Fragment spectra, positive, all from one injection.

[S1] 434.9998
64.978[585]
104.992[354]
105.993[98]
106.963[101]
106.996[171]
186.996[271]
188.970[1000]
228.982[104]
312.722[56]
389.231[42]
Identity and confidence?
Likely inorganic or metal-containing ion. tR 14.0 min.

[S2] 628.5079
73.066[286]
81.070[181] <C6H9+>
87.042[349]
89.061[1000]
133.088[848]
175.098[168] <C11H13NO+•>
177.113[512] <C8H17O4+>
221.139[400] <C10H21O5+>
297.081[262]
308.174[218]
371.224[97]
383.677[243]
415.255[761] <C18H39O10+>
481.423[41] <C30H57O4+>
610.316[160]
Which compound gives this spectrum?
Tentative composition C32H70NO10+. tR 10.8 min.

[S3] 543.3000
87.044[133] <C4H7O2+>
105.071[84]
133.083[82]
426.257[127]
525.904[39]
543.292[1000] <C29H44NaO8+ precursor>
Annotation?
Tentative composition C29H44NaO8+. This ion alone may not settle the call. tR 11.8 min.

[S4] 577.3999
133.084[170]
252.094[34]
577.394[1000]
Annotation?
Tentative composition C28H58NaO10+. This ion alone may not settle the call. tR 10.7 min.

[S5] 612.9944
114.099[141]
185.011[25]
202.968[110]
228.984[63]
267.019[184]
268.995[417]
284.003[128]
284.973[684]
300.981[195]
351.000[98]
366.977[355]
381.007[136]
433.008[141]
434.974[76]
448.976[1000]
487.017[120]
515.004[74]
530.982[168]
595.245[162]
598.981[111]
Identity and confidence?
Likely inorganic or metal-containing ion. tR 13.9 min.

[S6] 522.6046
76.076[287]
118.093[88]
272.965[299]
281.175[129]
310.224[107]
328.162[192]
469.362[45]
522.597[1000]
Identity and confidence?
Tentative composition C36H76N+. This scan alone may not settle the call. tR 11.0 min.

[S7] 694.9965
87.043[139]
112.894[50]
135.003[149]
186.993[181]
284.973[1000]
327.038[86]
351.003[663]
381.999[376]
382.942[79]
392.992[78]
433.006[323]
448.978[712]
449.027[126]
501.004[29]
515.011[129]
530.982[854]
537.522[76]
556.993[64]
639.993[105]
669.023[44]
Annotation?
Likely inorganic or metal-containing ion. This scan alone may not settle the call. tR 13.9 min.

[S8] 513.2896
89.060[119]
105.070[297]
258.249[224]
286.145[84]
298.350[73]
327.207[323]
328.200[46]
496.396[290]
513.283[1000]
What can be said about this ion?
Tentative composition C28H42NaO7+. This scan alone may not settle the call. tR 12.7 min.

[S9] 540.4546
89.060[1000]
90.060[88]
100.067[119]
115.085[199]
133.084[192]
209.118[50] <C12H17O3+>
309.186[68]
327.200[571] <C14H31O8+>
328.205[45]
384.209[151]
481.282[79]
505.284[125]
Best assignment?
Tentative composition C28H62NO8+. This scan alone may not settle the call. tR 12.3 min.
Structure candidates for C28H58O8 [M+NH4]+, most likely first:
  CCCCCCCCCCCCCCOCCOCCOCCOCCOCCOCCOCCO (0.25)
  other (0.75)

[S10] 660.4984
100.113[467]
133.084[1000]
238.150[360]
267.181[537] <C12H27O6+>
325.173[145]
459.278[197] <C20H43O11+>
503.307[859] <C22H47O12+>
555.414[541] <C31H57NO7+•>
561.456[268]
626.522[243]
643.462[134] <C32H67O12+>
644.469[640]
Best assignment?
Tentative composition C32H70NO12+. This scan alone may not settle the call. tR 11.0 min.

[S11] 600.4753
100.115[147]
177.112[186] <C8H17O4+>
183.104[162] <C13H13N+•>
213.128[72] <C15H17O+>
281.175[172] <C16H25O4+>
372.137[164]
409.332[114]
415.252[735] <C18H39O10+>
583.439[71] <C30H63O10+>
600.470[1000] <C30H66NO10+ precursor>
Annotation?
Tentative composition C30H66NO10+. tR 13.3 min.

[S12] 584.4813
71.085[150] <C5H11+>
73.064[176] <C4H9O+>
83.050[360] <C5H7O+>
89.060[1000] <C4H9O2+>
111.045[530] <C6H7O2+>
125.059[237] <C7H9O2+>
133.085[454] <C6H13O3+>
148.039[91]
157.086[62] <C8H13O3+>
179.127[118] <C8H19O4+>
183.099[249]
229.144[165] <C12H21O4+>
233.132[300]
311.289[143]
314.177[110]
327.201[53] <C14H31O8+>
371.227[262] <C16H35O9+>
398.275[110] <C18H40NO8+>
Identity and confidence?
Tentative composition C30H66NO9+. This scan alone may not settle the call. tR 11.0 min.
Structure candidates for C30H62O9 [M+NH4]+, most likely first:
  CCCCCCCCCCCCCCOCCOCCOCCOCCOCCOCCOCCOCCO (0.42)
  other (0.58)

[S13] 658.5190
133.086[1000] <C6H13O3+>
283.261[923] <C18H35O2+>
381.200[931]
459.281[653] <C20H43O11+>
467.377[300]
Best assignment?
Tentative composition C33H72NO11+. This scan alone may not settle the call. tR 12.8 min.
Structure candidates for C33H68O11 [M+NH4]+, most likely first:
  C13-Alcohol-10-ethoxylate, CCCCCCCCCCCCCOCCOCCOCCOCCOCCOCCOCCOCCOCCOCCO (0.16)
  CCCCCCCCCCCC(C)OCCOCCOCCOCCOCCOCCOCCOCCOCCOCCO (0.14)
  CC(C)CCCCCCCCCCOCCOCCOCCOCCOCCOCCOCCOCCOCCOCCO (0.04)
  other (0.66)

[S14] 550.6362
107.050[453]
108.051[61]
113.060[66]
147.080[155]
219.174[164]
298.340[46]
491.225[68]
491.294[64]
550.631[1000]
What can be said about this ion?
Tentative composition C38H80N+. This scan alone may not settle the call. tR 10.7 min.

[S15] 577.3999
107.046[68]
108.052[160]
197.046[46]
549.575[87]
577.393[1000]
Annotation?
Tentative composition C28H58NaO10+. This ion alone may not settle the call. tR 12.6 min.

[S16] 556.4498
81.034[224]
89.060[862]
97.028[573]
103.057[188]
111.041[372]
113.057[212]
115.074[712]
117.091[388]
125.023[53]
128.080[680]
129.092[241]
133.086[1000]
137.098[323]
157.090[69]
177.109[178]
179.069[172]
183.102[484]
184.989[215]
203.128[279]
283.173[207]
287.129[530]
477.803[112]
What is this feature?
Fragments with one fitting formula: 129.092 C7H13O2+, 89.060 C4H9O2+. Possible markers: 89.060 (polyethylene glycol unit). tR 13.4 min.

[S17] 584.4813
85.026[148]
131.067[53]
133.086[82] <C6H13O3+>
177.109[170]
183.099[155]
209.117[119] <C12H17O3+>
229.142[331] <C12H21O4+>
325.214[69]
371.228[1000] <C16H35O9+>
584.473[191] <C30H66NO9+ precursor>
What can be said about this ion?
Tentative composition C30H66NO9+. This scan alone may not settle the call. tR 11.8 min.
Structure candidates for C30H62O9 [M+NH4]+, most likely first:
  CCCCCCCCCCCCCCOCCOCCOCCOCCOCCOCCOCCOCCO (0.21)
  other (0.79)

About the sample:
Mass spectrometer: 6560 Q-TOF LC/MS
Preparation in this study: Lipid extraction of zebrafish liver; LC-MS/MS on an Agilent 6560 ion mobility Q-TOF, MS2 acquisition of pooled QC samples.
Study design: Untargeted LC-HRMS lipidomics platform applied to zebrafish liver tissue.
Sample metadata: run type: pooled QC
Title: Lipidomics of zebrafish liver tissues
